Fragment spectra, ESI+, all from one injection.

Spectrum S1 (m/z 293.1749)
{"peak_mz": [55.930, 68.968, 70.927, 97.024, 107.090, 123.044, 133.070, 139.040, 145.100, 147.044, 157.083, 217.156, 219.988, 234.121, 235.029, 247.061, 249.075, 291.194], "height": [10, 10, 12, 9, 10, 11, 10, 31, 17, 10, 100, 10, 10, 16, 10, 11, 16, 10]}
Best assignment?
Tentative composition C17H25O4+. Much of the strong signal is not assigned to this ion. tR 66 s.

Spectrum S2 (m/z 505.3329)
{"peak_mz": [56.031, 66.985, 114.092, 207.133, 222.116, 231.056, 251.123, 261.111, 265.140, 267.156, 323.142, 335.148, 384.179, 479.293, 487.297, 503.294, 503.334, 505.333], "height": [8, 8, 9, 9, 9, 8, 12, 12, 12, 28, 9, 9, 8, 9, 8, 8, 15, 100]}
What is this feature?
Low-mass fragments fit 114.092 C6H12NO+. Formula: undetermined. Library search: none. tR 259 s.

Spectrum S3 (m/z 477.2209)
{"peak_mz": [49.057, 99.046, 105.069, 183.125, 193.137, 227.129, 243.147, 249.109, 334.177, 360.201, 361.176, 405.198, 406.207, 407.209, 433.230, 433.297, 475.333, 477.220], "height": [5, 5, 10, 5, 7, 5, 5, 5, 6, 5, 5, 45, 12, 6, 7, 5, 6, 100], "label": ["", "", "C8H9+", "", "", "C12H19O4+", "C13H20N2NaO+", "", "", "", "", "C19H30N2NaO6+ (C3H4O2 lost)", "C19H31N2NaO6+•", "", "C21H34N2NaO6+ (CO2 lost)", "", "", "precursor"]}
What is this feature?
Tentative composition C22H34N2NaO8+. tR 300 s.
Chance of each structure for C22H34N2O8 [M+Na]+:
C=CC(=O)OCCOC(=O)NCC1(C)CC(NC(=O)OCCOC(=O)C=C)CC(C)(C)C1 (0.38)
none of these (0.62)

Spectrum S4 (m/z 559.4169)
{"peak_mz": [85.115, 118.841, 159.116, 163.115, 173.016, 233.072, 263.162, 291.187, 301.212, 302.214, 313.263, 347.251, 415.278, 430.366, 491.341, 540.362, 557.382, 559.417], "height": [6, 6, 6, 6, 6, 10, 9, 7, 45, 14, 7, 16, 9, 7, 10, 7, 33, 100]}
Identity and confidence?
Low-mass fragments fit 159.116 C12H15+. Formula: undetermined. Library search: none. tR 431 s.

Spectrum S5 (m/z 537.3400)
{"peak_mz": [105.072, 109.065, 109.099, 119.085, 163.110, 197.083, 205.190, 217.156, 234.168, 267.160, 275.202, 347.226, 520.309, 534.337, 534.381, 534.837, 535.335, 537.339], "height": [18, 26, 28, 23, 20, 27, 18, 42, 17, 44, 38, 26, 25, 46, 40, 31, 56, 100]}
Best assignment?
Low-mass fragments fit 119.085 C9H11+, 109.065 C7H9O+. Formula: undetermined. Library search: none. tR 347 s.

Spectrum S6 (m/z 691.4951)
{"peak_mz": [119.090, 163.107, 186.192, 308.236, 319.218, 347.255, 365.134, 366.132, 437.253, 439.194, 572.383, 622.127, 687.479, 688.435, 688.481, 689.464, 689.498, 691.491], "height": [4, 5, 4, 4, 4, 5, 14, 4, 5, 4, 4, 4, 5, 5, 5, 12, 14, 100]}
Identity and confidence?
Low-mass fragments fit 163.107 C6H15N2O3+. Formula: undetermined. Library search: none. tR 425 s.

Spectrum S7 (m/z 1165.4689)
{"peak_mz": [159.079, 167.071, 219.102, 249.113, 250.117, 251.125, 267.122, 417.152, 579.206, 587.184, 623.226], "height": [3, 3, 4, 100, 10, 6, 19, 5, 3, 3, 4], "label": ["", "", "C13H15O3+", "C14H17O4+", "", "", "C14H19O5+", "C22H25O8+", "", "", ""]}
Identity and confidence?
Composition C56H77O26+; not identified further. This scan alone may not settle the call. tR 186 s.
Chance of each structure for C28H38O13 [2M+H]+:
Lyoniresinol 9'-glucoside, COc1cc(C2c3c(cc(OC)c(O)c3OC)CC(CO)C2COC2OC(CO)C(O)C(O)C2O)cc(OC)c1O (0.30)
Lyoniresinol 9-glucoside, COc1cc(C2c3c(cc(OC)c(O)c3OC)CC(COC3OC(CO)C(O)C(O)C3O)C2CO)cc(OC)c1O (0.11)
COc1cc(C2c3c(cc(OC)c(OC)c3O)CC(COC3OC(CO)C(O)C(O)C3O)C2CO)cc(O)c1OC (0.03)
none of these (0.56)

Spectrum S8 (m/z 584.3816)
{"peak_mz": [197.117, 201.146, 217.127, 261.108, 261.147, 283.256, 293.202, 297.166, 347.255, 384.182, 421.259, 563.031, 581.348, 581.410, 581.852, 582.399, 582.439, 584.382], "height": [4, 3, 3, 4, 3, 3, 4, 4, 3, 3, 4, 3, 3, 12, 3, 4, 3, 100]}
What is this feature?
Formula: undetermined. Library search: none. tR 427 s.

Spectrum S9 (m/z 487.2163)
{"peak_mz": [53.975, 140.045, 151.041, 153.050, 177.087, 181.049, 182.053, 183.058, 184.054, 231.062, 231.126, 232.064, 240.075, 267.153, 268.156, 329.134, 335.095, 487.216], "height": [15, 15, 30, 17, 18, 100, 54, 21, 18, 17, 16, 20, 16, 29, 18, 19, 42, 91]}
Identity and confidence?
Low-mass fragments fit 140.045 C5H6N3O2+. Formula: undetermined. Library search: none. tR 194 s.

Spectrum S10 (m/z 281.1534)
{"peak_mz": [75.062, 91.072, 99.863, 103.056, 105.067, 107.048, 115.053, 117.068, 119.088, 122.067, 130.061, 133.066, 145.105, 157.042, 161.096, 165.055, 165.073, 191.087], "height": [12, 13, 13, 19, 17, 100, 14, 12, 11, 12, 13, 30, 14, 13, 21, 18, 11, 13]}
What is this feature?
Composition C19H21O2+; not identified further. Much of the strong signal is not assigned to this ion. tR 226 s.

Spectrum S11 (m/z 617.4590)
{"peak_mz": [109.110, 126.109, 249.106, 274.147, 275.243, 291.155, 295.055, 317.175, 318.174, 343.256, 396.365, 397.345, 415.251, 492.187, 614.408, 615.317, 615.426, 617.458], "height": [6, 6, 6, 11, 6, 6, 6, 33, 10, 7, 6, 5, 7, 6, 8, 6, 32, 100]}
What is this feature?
Formula: undetermined. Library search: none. tR 439 s.

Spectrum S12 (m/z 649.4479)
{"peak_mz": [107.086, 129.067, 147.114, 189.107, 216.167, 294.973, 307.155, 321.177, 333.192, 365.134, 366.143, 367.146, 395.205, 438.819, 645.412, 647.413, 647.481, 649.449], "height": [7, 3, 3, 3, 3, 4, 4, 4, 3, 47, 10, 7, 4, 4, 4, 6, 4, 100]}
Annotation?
Low-mass fragments fit 107.086 C8H11+. Formula: undetermined. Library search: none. tR 356 s.

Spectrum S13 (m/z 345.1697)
{"peak_mz": [94.040, 103.053, 105.035, 105.068, 115.055, 119.060, 122.036, 131.050, 133.064, 137.060, 138.069, 145.064, 148.081, 153.053, 162.063, 163.076, 181.051, 185.114], "height": [20, 19, 25, 13, 12, 9, 61, 27, 13, 100, 12, 19, 9, 9, 9, 25, 63, 90], "label": ["C6H6O+•", "", "", "", "C9H7+", "", "C7H6O2+•", "C9H7O+", "C9H9O+", "C8H9O2+", "", "C10H9O+", "", "", "", "C10H11O2+", "", ""]}
Best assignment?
Likely formula C20H24O5 ([M+H]+, ion C20H25O5+). tR 199 s.
Chance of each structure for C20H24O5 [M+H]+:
3,4-Divanillyltetrahydrofuran, COc1cc(CC2COCC2Cc2ccc(O)c(OC)c2)ccc1O (0.14)
none of these (0.86)

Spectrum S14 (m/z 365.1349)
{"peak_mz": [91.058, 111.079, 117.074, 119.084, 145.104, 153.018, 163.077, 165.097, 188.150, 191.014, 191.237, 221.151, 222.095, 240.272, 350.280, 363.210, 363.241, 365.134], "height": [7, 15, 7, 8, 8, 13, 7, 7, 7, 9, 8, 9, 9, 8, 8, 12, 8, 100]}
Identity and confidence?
Composition C20H22NaO5+; not identified further. Another ion of the same compound would help confirm this. tR 343 s.

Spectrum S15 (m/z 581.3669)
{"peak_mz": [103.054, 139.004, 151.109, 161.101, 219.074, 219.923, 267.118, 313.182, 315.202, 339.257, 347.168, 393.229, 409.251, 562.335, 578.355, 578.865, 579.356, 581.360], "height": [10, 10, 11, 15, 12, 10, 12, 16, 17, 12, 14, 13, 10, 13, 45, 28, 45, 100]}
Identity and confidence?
Low-mass fragments fit 103.054 C8H7+. Formula: undetermined. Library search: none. tR 345 s.

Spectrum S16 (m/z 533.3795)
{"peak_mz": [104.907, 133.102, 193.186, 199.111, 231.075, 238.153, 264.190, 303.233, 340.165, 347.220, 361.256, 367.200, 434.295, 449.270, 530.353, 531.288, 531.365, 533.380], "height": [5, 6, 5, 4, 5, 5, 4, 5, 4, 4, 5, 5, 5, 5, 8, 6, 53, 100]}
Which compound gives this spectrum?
Low-mass fragments fit 133.102 C10H13+. Formula: undetermined. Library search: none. tR 324 s.

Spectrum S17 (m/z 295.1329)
{"peak_mz": [103.055, 104.063, 105.033, 107.050, 129.070, 131.050, 141.070, 152.060, 155.088, 160.989, 165.065, 181.065, 183.079, 184.084, 199.073, 211.075, 212.084, 253.125], "height": [32, 17, 63, 16, 15, 28, 10, 12, 13, 10, 13, 11, 24, 11, 13, 100, 26, 12], "label": ["", "C8H8+•", "C7H5O+", "C7H7O+", "C10H9+", "C9H7O+", "C11H9+", "", "", "", "", "C13H9O+", "", "", "", "C14H11O2+ (C5H8O lost)", "C14H12O2+•", ""]}
Which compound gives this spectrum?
Likely formula C19H18O3 ([M+H]+, ion C19H19O3+). tR 277 s.

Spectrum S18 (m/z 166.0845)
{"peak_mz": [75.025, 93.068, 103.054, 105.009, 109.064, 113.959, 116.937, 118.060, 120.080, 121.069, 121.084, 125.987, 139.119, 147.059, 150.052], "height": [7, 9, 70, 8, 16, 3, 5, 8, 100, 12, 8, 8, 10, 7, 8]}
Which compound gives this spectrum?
Losses from the precursor: CH2O2 to 120.080. Low-mass fragments fit 120.080 C8H10N+, 103.054 C8H7+. Commonly read as 120.080 (phenylalanine immonium), though other structures fit. Formula: undetermined. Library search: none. tR 52 s.

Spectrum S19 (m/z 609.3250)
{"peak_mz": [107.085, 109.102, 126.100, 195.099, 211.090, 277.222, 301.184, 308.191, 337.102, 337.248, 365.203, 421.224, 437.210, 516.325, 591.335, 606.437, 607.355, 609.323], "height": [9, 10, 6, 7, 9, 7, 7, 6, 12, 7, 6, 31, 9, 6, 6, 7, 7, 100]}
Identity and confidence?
Low-mass fragments fit 109.102 C8H13+, 107.085 C8H11+. Formula: undetermined. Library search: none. tR 324 s.

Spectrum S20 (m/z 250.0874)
{"peak_mz": [79.098, 105.033, 128.064, 151.052, 159.055, 163.057, 169.064, 176.064, 177.070, 178.074, 181.063, 185.049, 201.062, 202.063, 202.104, 203.072, 204.080, 232.076], "height": [13, 14, 12, 25, 12, 11, 12, 61, 45, 28, 10, 11, 10, 27, 13, 100, 58, 30], "label": ["", "C7H5O+", "", "", "", "", "C12H9O+ (C4H3NO lost)", "", "C14H9+ (C2H3NO2 lost)", "", "", "", "", "", "", "C15H9N+•", "C15H10N+ (CH2O2 lost)", "C16H10NO+ (H2O lost)"]}
Best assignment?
Likely formula C16H11NO2 ([M+H]+, ion C16H12NO2+). This scan alone may not settle the call. tR 412 s.
Chance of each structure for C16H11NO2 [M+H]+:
2-Cyano-3,3-diphenylacrylic acid, N#CC(C(=O)O)=C(c1ccccc1)c1ccccc1 (0.18)
none of these (0.82)

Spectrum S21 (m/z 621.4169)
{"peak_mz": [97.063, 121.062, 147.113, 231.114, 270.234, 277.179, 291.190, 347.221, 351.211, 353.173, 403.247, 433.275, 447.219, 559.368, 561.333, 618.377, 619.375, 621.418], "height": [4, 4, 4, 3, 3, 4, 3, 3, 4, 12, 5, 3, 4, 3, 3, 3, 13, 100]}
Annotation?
Low-mass fragments fit 147.113 C6H15N2O2+. Formula: undetermined. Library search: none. tR 337 s.

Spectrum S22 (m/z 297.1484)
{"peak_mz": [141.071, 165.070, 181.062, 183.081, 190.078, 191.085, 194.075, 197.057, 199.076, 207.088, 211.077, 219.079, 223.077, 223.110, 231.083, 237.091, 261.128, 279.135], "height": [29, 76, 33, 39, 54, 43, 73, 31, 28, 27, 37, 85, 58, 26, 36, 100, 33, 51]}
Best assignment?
Tentative composition C19H21O3+. This scan alone may not settle the call. tR 241 s.

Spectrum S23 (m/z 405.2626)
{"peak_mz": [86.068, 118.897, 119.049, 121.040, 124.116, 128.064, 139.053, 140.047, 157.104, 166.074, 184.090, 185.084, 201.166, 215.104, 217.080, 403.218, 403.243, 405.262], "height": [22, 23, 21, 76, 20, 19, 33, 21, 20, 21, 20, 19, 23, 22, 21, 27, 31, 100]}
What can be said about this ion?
Formula: undetermined. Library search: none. tR 278 s.

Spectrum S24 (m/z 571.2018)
{"peak_mz": [101.027, 133.846, 149.064, 167.070, 181.050, 182.055, 207.098, 219.144, 261.114, 302.164, 307.156, 323.145, 325.158, 326.099, 335.145, 350.098, 569.200, 569.313], "height": [5, 5, 5, 6, 100, 9, 8, 5, 5, 6, 5, 6, 6, 7, 6, 5, 11, 31], "label": ["", "", "", "C9H11O3+", "C9H9O4+", "", "", "", "C15H17O4+", "", "", "", "C24H21O+", "", "", "", "", ""]}
What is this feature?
Tentative composition C26H35O14+. tR 183 s.

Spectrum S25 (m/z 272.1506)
{"peak_mz": [93.032, 107.024, 119.037, 120.046, 129.074, 145.050, 146.059, 147.061, 152.063, 155.079, 168.057, 169.067, 172.062, 173.070, 174.075, 186.079, 214.070, 272.149], "height": [7, 4, 5, 4, 4, 7, 17, 5, 7, 5, 4, 4, 84, 100, 22, 9, 5, 46], "label": ["", "C5H3N2O+", "", "", "", "C7H5N4+", "C7H6N4+•", "", "", "", "", "", "C8H6N5+ (*Cc1cnc2c3[nH]cnc3ncn12)", "C8H7N5+•", "", "", "", "precursor"]}
Best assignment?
Likely 1,N6-4-Oxo-(2E)-nonenal-adenine, CCCCCC(=O)Cc1cnc2c3[nH]cnc3ncn12 (C14H17N5O, [M+H]+). Class: Imidazopyrimidines. tR 207 s.
Chance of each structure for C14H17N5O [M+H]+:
1,N6-4-Oxo-(2E)-nonenal-adenine, CCCCCC(=O)Cc1cnc2c3[nH]cnc3ncn12 (0.83)
none of these (0.17)

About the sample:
Organism listed for the study: Homo sapiens
Acquired on: maXis
Preparation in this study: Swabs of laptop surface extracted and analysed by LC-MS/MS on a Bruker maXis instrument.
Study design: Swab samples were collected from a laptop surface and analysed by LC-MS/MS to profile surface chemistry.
Sample: setting: laptop surface; material: laptop surface swab
Title: laptop v3
